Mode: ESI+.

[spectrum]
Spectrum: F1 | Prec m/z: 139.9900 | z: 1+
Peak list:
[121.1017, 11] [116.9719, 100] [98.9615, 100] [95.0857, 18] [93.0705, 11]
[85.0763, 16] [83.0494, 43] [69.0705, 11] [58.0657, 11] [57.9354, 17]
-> Reads as inorganic or metal-containing ion. A better scan would help confirm this. (p = 0.76). RT = 14.1 min

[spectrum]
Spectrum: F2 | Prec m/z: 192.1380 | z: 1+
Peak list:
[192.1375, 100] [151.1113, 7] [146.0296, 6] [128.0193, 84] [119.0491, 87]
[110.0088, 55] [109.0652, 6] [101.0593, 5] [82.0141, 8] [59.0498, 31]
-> The ion is C12H18NO+. A better scan would help confirm this. RT = 14.1 min

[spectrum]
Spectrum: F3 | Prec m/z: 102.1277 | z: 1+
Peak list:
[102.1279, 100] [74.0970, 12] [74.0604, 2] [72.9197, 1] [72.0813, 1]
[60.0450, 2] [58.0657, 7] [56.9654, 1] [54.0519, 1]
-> C6H16N+; most likely C6H15N as [M+H]+. No structure assigned. (p = 0.88). RT = 14.1 min.
Ranked candidates for C6H15N [M+H]+: Triethylamine, CCN(CC)CC, p=0.44; not listed, p=0.56
Peak assignments: 58.0657 C3H8N+; 72.0813 C4H10N+; 74.0970 C4H12N+; 102.1279 C6H16N+ (precursor)

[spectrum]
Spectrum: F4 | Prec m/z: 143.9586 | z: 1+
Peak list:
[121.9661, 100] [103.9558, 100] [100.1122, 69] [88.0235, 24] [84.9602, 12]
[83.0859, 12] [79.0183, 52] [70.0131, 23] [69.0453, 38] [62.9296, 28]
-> Reads as inorganic or metal-containing ion. (p = 0.80). RT = 14.1 min

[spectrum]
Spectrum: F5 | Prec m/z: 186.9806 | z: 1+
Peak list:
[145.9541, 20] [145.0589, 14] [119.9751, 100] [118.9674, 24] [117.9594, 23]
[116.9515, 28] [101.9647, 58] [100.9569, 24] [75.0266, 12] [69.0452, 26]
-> Reads as inorganic or metal-containing ion. (p = 0.80). RT = 14.1 min

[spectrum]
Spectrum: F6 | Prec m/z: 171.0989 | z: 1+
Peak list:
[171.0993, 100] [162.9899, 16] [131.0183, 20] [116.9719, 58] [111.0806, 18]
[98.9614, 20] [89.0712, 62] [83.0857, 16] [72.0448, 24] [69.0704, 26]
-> Ion formula probably C7H16NaO3+. Another ion of the same compound would help confirm this. RT = 14.1 min

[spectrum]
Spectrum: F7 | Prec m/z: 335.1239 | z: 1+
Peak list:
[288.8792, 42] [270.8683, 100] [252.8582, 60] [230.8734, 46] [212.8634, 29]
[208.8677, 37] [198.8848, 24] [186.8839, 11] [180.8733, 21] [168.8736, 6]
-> The ion is C19H20NaO4+. Another ion of the same compound would help confirm this. Much of the strong signal is not assigned to this ion. RT = 14.2 min

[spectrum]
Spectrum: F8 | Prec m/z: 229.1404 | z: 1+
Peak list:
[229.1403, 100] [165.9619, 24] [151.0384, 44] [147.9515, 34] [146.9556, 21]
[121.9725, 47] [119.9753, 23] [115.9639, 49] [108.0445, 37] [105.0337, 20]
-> Reads as inorganic or metal-containing ion. (p = 0.80). RT = 14.2 min

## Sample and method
Listed for the study as a whole: Bacteria, Fungi
Instrument: Q Exactive Plus
Setting: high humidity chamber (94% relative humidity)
Material: building material coupon swab
Title: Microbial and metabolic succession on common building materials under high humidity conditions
